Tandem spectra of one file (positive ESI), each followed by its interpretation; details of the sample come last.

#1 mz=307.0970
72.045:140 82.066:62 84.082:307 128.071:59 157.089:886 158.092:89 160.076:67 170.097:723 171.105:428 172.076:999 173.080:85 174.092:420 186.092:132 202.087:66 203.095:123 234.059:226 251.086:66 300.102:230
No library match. Formula: undetermined. Low-mass fragments fit 128.071 C6H10NO2+, 84.082 C5H10N+, 82.066 C5H8N+, 72.045 C3H6NO+. Eluted at 1516 s.

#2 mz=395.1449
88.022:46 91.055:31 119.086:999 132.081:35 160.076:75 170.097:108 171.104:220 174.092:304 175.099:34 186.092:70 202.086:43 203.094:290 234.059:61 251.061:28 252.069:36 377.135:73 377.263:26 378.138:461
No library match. Formula: undetermined. Low-mass fragments fit 119.086 C9H11+. Eluted at 1516 s.

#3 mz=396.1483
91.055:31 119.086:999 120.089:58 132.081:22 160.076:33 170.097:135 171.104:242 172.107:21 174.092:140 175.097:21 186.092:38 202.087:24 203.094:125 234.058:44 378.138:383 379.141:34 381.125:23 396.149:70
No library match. Ranked ion formulas (unconfirmed): C19H26NO6S+ (83% of fragment height). The first would be C19H25NO6S as [M+H]+. Under C19H26NO6S+: assigned ions: 378.138 C19H24NO5S+, 119.086 C9H11+. Neutral losses: H2O to 378.138. Eluted at 1516 s.

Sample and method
Source given for the study: environmental samples
This injection: material: fracking fluid; method: amino acid targeted analysis
Title: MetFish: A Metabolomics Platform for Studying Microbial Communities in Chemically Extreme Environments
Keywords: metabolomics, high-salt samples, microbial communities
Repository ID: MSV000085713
